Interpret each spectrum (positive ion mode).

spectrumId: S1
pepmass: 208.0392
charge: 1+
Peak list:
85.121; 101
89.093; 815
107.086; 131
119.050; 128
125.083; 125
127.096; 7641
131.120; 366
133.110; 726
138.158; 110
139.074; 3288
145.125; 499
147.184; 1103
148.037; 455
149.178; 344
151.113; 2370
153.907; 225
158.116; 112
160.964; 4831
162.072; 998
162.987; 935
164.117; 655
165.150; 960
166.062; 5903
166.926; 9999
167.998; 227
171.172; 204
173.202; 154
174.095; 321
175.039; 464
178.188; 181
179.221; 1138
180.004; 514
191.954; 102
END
Likely inorganic or metal-containing ion. This scan alone may not settle the call. It comes off at 13.8 min.

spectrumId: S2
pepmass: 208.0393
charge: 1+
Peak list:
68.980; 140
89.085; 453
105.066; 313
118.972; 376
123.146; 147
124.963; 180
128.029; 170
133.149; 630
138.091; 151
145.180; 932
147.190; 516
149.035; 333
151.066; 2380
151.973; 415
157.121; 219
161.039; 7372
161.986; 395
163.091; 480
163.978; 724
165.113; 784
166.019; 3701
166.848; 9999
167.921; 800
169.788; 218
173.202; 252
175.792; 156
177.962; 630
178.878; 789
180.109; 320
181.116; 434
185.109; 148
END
Likely inorganic or metal-containing ion. This scan alone may not settle the call. It comes off at 13.5 min.

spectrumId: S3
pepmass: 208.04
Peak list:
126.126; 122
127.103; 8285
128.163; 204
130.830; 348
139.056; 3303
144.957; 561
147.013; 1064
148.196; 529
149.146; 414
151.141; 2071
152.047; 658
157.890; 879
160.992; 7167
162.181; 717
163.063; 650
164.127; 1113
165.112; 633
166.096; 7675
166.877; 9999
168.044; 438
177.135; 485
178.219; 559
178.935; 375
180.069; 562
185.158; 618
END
Likely inorganic or metal-containing ion. This scan alone may not settle the call. It comes off at 13.5 min.

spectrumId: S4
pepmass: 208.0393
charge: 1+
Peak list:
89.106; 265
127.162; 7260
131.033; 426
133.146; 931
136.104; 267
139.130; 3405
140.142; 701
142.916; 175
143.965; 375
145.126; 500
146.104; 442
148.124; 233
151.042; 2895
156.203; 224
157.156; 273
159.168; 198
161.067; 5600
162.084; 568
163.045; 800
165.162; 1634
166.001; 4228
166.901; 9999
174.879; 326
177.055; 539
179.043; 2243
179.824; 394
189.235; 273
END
Likely inorganic or metal-containing ion. This scan alone may not settle the call. It comes off at 13.7 min.

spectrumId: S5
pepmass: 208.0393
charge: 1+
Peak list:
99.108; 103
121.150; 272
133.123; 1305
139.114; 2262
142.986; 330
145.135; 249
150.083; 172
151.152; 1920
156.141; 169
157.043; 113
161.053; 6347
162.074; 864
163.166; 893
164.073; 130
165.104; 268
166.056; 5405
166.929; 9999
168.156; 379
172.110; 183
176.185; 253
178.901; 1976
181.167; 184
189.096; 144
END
Likely inorganic or metal-containing ion. This scan alone may not settle the call. It comes off at 13.6 min.

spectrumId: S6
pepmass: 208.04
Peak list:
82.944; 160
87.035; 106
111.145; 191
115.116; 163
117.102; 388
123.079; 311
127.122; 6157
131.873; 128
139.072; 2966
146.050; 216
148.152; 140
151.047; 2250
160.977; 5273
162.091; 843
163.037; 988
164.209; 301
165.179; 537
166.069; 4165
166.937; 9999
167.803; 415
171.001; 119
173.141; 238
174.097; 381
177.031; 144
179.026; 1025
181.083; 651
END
Likely inorganic or metal-containing ion. This scan alone may not settle the call. It comes off at 13.7 min.

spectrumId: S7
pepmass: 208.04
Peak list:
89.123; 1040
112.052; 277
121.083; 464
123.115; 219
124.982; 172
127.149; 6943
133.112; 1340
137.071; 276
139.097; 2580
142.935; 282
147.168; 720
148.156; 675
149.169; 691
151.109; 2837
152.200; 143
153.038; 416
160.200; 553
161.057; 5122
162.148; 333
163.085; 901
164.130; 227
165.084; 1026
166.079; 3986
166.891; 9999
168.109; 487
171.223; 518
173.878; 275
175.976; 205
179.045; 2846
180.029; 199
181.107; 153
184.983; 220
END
Likely inorganic or metal-containing ion. This scan alone may not settle the call. It comes off at 13.7 min.

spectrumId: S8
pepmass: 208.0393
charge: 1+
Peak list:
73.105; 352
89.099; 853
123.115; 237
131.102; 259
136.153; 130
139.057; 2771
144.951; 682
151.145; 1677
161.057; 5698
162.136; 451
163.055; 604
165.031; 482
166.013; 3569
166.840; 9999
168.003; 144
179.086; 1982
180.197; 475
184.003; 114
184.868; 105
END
Likely inorganic or metal-containing ion. This scan alone may not settle the call. It comes off at 13.6 min.

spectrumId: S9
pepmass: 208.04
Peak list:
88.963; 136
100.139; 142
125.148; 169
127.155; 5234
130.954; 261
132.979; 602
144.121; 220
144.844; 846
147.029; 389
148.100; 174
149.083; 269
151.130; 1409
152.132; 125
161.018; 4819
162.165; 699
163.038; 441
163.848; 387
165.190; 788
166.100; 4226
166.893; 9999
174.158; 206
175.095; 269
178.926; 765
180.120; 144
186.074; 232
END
Likely inorganic or metal-containing ion. This scan alone may not settle the call. It comes off at 13.5 min.

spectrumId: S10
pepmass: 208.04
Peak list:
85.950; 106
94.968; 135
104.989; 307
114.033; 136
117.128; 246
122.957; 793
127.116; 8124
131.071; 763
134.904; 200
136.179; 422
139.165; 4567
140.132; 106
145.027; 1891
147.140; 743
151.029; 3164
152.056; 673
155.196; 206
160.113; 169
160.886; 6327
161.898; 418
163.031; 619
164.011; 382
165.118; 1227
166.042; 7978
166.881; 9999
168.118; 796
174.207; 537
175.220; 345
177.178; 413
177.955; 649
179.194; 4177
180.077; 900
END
Likely inorganic or metal-containing ion. This scan alone may not settle the call. It comes off at 13.7 min.

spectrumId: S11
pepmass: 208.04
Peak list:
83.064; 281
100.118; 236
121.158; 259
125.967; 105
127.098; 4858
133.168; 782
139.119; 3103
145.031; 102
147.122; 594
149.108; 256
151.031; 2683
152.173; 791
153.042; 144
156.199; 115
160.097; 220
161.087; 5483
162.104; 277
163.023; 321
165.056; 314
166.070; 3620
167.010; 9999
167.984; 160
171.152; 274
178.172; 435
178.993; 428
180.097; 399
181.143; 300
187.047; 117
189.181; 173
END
Likely inorganic or metal-containing ion. This scan alone may not settle the call. It comes off at 13.5 min.

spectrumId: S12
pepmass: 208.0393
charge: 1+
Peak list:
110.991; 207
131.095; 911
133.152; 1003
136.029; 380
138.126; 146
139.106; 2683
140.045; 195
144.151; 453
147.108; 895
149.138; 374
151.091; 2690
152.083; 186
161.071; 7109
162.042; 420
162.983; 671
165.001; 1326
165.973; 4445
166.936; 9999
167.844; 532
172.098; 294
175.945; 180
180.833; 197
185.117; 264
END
Likely inorganic or metal-containing ion. This scan alone may not settle the call. It comes off at 13.5 min.

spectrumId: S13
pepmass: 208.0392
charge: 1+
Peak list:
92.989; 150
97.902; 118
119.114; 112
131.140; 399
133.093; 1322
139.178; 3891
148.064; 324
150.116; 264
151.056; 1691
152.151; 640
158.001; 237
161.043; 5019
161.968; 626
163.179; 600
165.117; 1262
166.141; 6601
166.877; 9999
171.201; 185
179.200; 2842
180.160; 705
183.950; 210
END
Likely inorganic or metal-containing ion. This scan alone may not settle the call. It comes off at 13.7 min.

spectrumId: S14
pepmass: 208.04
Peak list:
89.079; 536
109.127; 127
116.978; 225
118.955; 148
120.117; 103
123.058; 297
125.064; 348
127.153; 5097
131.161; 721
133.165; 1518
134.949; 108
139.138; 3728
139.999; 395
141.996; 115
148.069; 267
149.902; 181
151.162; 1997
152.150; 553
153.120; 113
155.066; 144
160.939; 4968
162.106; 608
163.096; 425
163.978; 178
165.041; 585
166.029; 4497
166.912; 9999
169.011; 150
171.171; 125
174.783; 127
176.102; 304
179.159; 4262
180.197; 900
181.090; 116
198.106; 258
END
Likely inorganic or metal-containing ion. This scan alone may not settle the call. It comes off at 13.6 min.

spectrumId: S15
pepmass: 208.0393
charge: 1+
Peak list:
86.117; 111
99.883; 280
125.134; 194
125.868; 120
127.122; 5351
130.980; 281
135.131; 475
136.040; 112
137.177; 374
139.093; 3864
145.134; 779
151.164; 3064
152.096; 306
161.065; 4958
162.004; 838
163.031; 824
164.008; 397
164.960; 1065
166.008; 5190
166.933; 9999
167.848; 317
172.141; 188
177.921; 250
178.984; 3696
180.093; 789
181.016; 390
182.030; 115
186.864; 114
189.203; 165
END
Likely inorganic or metal-containing ion. This scan alone may not settle the call. It comes off at 13.6 min.

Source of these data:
Source: Thalassiosira pseudonana
Instrument: Thermo Scientific LTQ FT Ultra
Preparation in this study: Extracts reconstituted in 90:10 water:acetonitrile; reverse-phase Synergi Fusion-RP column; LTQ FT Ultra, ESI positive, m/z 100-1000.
Extract: 90:10 water:acetonitrile
Method: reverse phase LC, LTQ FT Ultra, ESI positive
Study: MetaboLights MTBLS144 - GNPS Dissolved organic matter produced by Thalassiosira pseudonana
